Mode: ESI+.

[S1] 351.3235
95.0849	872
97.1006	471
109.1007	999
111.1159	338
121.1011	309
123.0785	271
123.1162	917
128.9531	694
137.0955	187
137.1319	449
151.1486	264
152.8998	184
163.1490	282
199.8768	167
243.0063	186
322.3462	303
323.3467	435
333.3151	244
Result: Best ion formula, uncertain: C23H43O2+. This spectrum alone may not be enough to confirm it. Estimated probability 0.61. Elutes at 2154 s.
Annotated peaks: 333.3151: C23H41O+ loss of H2O; 151.1486: C11H19+; 137.1319: C10H17+; 137.0955: C9H13O+; 123.1162: C9H15+; 121.1011: C9H13+; 111.1159: C8H15+; 109.1007: C8H13+; 97.1006: C7H13+; 95.0849: C7H11+

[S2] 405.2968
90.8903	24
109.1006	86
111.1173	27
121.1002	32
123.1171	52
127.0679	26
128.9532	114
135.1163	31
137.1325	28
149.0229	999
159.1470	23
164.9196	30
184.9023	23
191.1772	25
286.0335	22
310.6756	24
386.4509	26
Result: Best ion formula, uncertain: C25H41O4+. Class: Benzene and substituted derivatives. Estimated probability 0.69. Elutes at 2136 s.
Annotated peaks: 149.0229: C8H5O3+; 123.1171: C9H15+; 109.1006: C8H13+

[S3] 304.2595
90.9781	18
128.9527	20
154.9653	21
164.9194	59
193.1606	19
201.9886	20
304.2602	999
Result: Ion formula C18H35NNaO+; adduct and structure open. Another ion of the same compound would help confirm this. Elutes at 2164 s.

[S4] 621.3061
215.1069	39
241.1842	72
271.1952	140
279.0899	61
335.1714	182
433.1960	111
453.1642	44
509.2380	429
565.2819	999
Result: Ion C33H51O7P2+, likely [M+H]+ of C33H50O7P2; structure open. Class: Benzene and substituted derivatives. This scan alone may not settle the call. Estimated probability 0.89. Elutes at 2282 s.
Annotated peaks: 565.2819: C30H47O6P2+ loss of C3H4O; 279.0899: C11H21O4P2+
Chance of each structure for C33H50O7P2 [M+H]+: 0.29 CC(C)(C)c1ccc(OP2OCC3(CO2)COP(=O)(Oc2ccc(C(C)(C)C)cc2C(C)(C)C)OC3)c(C(C)(C)C)c1; 0.03 CC(C)(C)c1ccc(OP2(=O)OCC3(CO2)COP(=O)(c2ccc(C(C)(C)C)cc2C(C)(C)C)OC3)c(C(C)(C)C)c1 (in silico); 0.68 not listed

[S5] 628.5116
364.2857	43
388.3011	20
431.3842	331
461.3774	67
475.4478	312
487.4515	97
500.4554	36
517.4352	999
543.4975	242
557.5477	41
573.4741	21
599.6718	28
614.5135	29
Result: Reads as inorganic or metal-containing ion. This scan alone may not settle the call. Estimated probability 0.76. Elutes at 2111 s.

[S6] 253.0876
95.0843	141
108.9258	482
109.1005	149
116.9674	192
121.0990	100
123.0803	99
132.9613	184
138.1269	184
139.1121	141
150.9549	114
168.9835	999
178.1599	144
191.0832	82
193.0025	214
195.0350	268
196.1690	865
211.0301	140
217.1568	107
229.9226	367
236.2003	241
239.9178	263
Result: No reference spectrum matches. Formula: undetermined. Low-mass fragments fit 123.0803 C8H11O+, 109.1005 C8H13+. Elutes at 2214 s.

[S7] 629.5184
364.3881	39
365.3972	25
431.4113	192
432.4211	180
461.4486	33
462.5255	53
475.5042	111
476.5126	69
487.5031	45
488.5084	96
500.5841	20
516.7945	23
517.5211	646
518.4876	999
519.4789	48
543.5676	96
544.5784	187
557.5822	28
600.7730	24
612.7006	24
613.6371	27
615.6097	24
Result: Reads as inorganic or metal-containing ion. Estimated probability 0.65. Elutes at 2141 s.

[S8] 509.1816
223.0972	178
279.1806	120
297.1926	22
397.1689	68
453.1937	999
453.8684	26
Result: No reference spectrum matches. Ranked ion formulas (unconfirmed): C26H29N4O5S+, score 0.14. Elutes at 2232 s.

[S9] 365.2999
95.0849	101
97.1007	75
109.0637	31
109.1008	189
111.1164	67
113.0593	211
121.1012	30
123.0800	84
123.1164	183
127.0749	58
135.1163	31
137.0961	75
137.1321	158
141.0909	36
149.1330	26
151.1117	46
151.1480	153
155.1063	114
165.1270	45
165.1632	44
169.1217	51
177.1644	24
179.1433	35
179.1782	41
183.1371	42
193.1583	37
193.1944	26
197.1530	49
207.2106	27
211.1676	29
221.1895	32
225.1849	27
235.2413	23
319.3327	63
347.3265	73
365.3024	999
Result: Best ion formula, uncertain: C21H42NaO3+. Another ion of the same compound would help confirm this. Estimated probability 0.56. Elutes at 2172 s.
Annotated peaks: 365.3024: C21H42NaO3+ precursor; 235.2413: C17H31+ loss of C4H11NaO3; 225.1849: C14H25O2+ loss of C7H17NaO; 207.2106: C15H27+ loss of C6H15NaO3; 197.1530: C12H21O2+ loss of C9H21NaO; 193.1944: C14H25+ loss of C7H17NaO3; 193.1583: C13H21O+ loss of C8H21NaO2; 183.1371: C11H19O2+ loss of C10H23NaO; 179.1782: C13H23+ loss of C8H19NaO3; 179.1433: C12H19O+ loss of C9H23NaO2; 169.1217: C10H17O2+ loss of C11H25NaO; 165.1632: C12H21+; 165.1270: C11H17O+; 155.1063: C9H15O2+; 151.1480: C11H19+; 151.1117: C10H15O+; 149.1330: C11H17+; 141.0909: C8H13O2+; 137.1321: C10H17+; 137.0961: C9H13O+; 135.1163: C10H15+; 127.0749: C7H11O2+; 123.1164: C9H15+; 123.0800: C8H11O+; 121.1012: C9H13+; 113.0593: C6H9O2+; 111.1164: C8H15+; 109.1008: C8H13+; 109.0637: C7H9O+; 97.1007: C7H13+; 95.0849: C7H11+

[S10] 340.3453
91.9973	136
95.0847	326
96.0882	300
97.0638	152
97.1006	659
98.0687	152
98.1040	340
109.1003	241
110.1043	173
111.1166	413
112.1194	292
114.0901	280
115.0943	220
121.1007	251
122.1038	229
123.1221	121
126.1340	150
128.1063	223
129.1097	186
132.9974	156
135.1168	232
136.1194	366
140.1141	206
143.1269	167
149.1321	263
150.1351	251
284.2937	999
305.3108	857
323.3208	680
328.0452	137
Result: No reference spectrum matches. Formula: undetermined. Mass differences fit NH3 to 323.3208, H2O + NH3 to 305.3108. Low-mass fragments fit 135.1168 C10H15+, 128.1063 C7H14NO+, 121.1007 C9H13+, 111.1166 C8H15+, 109.1003 C8H13+, 97.1006 C7H13+, 95.0847 C7H11+. Elutes at 2278 s.

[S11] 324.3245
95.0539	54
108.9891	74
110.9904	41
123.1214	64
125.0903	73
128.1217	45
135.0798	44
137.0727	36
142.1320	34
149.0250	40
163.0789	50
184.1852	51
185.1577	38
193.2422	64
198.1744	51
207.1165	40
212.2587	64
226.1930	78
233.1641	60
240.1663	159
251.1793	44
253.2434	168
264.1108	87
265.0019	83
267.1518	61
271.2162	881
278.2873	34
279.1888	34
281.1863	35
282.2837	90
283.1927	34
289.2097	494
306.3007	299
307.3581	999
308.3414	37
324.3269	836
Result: Best ion formula, uncertain: C21H42NO+. This scan alone may not settle the call. Some main peaks are unassigned, so the spectrum may be mixed. Elutes at 2189 s.

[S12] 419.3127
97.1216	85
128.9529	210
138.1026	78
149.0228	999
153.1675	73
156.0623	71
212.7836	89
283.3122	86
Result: Ion C26H43O4+, likely [M+H]+ of C26H42O4; structure open. Estimated probability 0.78. Elutes at 2204 s.
Annotated peaks: 149.0228: C8H5O3+
Chance of each structure for C26H42O4 [M+H]+: 0.18 Diisononyl phthalate, CC(C)CCCCCCOC(=O)c1ccccc1C(=O)OCCCCCCC(C)C; 0.05 Octyl decyl phthalate, CCCCCCCCCCOC(=O)c1ccccc1C(=O)OCCCCCCCC; 0.03 Dinonyl phthalate, CCCCCCCCCOC(=O)c1ccccc1C(=O)OCCCCCCCCC; 0.74 not listed

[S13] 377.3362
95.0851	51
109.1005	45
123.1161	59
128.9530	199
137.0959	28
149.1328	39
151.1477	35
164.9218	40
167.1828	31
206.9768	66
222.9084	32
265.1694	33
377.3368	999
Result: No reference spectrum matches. Formula: undetermined. Low-mass fragments fit 151.1477 C11H19+, 137.0959 C9H13O+, 123.1161 C9H15+, 109.1005 C8H13+, 95.0851 C7H11+. Elutes at 2102 s.

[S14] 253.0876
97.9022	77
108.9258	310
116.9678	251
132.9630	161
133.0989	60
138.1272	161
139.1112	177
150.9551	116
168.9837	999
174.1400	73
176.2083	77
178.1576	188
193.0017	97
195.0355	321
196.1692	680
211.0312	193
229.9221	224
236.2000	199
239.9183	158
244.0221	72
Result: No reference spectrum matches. Formula: undetermined. Low-mass fragments fit 139.1112 C9H15O+. Elutes at 2150 s.

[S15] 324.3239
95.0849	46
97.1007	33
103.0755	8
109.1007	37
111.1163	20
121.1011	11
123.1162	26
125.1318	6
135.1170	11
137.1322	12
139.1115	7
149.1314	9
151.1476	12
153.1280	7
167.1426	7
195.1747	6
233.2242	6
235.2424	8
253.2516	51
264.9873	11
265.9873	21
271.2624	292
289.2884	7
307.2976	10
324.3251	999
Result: Ion formula C21H42NO+; adduct and structure open. This scan alone may not settle the call. Elutes at 2181 s.

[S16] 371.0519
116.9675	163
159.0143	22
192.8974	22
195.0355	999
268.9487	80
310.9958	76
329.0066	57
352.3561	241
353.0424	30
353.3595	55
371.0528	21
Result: Reads as metal adduct ion. Estimated probability 0.78. Elutes at 2179 s.

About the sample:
Sample origin: Homo sapiens
Mass spectrometer: LTQ Orbitrap Velos
Time: 7 hours
Method: lipidomics, positive mode
Material: Calu-3 2B4 cells
Treatment: MERS-CoV delta16 mutant infection
Data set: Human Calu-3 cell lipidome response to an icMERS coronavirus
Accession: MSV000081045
